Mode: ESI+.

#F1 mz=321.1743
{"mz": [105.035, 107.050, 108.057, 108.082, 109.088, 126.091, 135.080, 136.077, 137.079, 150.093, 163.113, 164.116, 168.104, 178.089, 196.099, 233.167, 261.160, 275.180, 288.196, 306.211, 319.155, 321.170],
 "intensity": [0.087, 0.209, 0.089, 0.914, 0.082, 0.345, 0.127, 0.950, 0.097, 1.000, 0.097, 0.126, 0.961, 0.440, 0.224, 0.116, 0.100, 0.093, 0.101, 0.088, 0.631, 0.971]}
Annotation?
Small ions: 108.082 C7H10N+. Formula candidates: C17H26N2O2P+ 0.41. Retention 235 s.

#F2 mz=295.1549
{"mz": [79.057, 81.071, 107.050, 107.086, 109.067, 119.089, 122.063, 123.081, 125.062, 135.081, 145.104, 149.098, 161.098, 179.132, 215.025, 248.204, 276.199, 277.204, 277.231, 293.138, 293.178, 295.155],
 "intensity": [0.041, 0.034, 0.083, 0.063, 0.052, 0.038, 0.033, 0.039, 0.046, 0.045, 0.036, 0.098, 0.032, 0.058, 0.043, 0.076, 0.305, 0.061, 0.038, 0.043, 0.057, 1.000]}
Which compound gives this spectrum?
Losses from the precursor: C6H10O4 to 149.098. Small ions: 125.062 C7H9O2+, 107.086 C8H11+, 81.071 C6H9+. Retention 236 s.

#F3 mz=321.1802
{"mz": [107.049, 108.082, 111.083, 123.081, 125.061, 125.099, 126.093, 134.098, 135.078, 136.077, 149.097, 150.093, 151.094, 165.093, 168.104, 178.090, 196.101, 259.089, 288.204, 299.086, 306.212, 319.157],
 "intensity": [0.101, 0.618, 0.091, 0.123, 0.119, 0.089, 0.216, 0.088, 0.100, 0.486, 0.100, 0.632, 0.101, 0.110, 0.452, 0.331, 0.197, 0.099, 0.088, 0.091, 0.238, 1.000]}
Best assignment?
Small ions: 126.093 C7H12NO+, 108.082 C7H10N+. Retention 237 s.

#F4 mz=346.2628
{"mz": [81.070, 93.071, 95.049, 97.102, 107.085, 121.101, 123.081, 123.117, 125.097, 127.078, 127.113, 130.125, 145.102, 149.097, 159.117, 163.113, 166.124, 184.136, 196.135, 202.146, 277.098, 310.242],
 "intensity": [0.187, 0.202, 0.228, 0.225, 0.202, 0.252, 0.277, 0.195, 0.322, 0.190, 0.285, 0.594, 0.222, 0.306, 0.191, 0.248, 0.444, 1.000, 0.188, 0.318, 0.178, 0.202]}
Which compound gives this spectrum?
Ion formula probably C18H36NO5+. A better scan would help confirm this. Retention 237 s.
Assigned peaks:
81.070 = C6H9+
93.071 = C7H9+
95.049 = C6H7O+
97.102 = C7H13+
107.085 = C8H11+
121.101 = C9H13+
123.081 = C8H11O+
123.117 = C9H15+
125.097 = C8H13O+
127.113 = C8H15O+
130.125 = C7H16NO+
145.102 = C11H13+
149.097 = C10H13O+ (C8H23NO4 lost)
159.117 = C12H15+ (C6H21NO5 lost)
163.113 = C11H15O+ (C7H21NO4 lost)
166.124 = C10H16NO+ (C8H20O4 lost)
202.146 = C10H20NO3+ (C8H16O2 lost)

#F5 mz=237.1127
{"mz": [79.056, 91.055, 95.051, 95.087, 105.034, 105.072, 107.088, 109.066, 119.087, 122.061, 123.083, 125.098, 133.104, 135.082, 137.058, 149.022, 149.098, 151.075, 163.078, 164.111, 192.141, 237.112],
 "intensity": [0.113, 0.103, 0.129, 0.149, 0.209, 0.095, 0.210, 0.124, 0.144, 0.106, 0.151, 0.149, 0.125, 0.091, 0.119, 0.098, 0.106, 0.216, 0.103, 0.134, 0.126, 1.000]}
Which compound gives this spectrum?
Composition C11H18NaO4+; not identified further. Another ion of the same compound would help confirm this. Retention 239 s.

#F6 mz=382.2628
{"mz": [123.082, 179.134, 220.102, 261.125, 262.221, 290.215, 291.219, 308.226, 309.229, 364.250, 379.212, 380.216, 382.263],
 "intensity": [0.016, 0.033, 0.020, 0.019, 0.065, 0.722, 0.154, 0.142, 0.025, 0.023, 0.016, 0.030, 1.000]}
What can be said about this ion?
Ion C21H36NO5+, likely [M+H]+ of C21H35NO5; structure open. A better scan would help confirm this. Retention 243 s.
Assigned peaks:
290.215 = C18H28NO2+ (C3H8O3 lost)
308.226 = C18H30NO3+ (C3H6O2 lost)
382.263 = precursor

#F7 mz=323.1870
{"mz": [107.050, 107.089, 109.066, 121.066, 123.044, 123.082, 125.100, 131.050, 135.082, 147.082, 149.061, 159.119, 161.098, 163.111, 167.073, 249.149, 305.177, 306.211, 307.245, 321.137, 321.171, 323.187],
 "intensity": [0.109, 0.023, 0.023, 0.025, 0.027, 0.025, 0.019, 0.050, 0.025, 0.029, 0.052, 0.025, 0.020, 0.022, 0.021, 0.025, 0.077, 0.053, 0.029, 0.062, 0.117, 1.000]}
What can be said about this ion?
Ion formula probably C18H27O5+. Retention 244 s.
Assigned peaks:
107.050 = C7H7O+
109.066 = C7H9O+
121.066 = C8H9O+
123.044 = C7H7O2+
123.082 = C8H11O+
131.050 = C9H7O+ (C9H20O4 lost)
135.082 = C9H11O+ (C9H16O4 lost)
147.082 = C10H11O+ (C8H16O4 lost)
149.061 = C9H9O2+ (C9H18O3 lost)
161.098 = C11H13O+ (C7H14O4 lost)
163.111 = C11H15O+ (C7H12O4 lost)
249.149 = C15H21O3+ (C3H6O2 lost)
305.177 = C18H25O4+ (H2O lost)
323.187 = precursor

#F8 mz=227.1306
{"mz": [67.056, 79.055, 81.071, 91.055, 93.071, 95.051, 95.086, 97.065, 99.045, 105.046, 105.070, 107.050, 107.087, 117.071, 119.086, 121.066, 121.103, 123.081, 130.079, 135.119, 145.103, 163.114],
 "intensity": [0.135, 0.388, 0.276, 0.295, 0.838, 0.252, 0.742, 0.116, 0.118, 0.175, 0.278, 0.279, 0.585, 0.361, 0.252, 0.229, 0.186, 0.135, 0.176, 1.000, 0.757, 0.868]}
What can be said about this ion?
Ion C12H19O4+, likely [M+H]+ of C12H18O4; structure open. A better scan would help confirm this. Retention 248 s.
Assigned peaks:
67.056 = C5H7+ (C7H12O4 lost)
79.055 = C6H7+ (C6H12O4 lost)
81.071 = C6H9+ (C6H10O4 lost)
91.055 = C7H7+ (C5H12O4 lost)
93.071 = C7H9+ (C5H10O4 lost)
95.051 = C6H7O+ (C6H12O3 lost)
95.086 = C7H11+ (C5H8O4 lost)
97.065 = C6H9O+ (C6H10O3 lost)
99.045 = C5H7O2+ (C7H12O2 lost)
105.070 = C8H9+ (C4H10O4 lost)
107.050 = C7H7O+ (C5H12O3 lost)
107.087 = C8H11+ (C4H8O4 lost)
117.071 = C9H9+ (C3H10O4 lost)
119.086 = C9H11+ (C3H8O4 lost)
121.066 = C8H9O+ (C4H10O3 lost)
121.103 = C9H13+ (C3H6O4 lost)
123.081 = C8H11O+ (C4H8O3 lost)
145.103 = C11H13+ (CH6O4 lost)
163.114 = C11H15O+ (CH2O2 + H2O lost)

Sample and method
Organism: Homo sapiens
Acquired on: impact
Method: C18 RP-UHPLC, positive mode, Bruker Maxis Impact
Material: Urine
Dataset: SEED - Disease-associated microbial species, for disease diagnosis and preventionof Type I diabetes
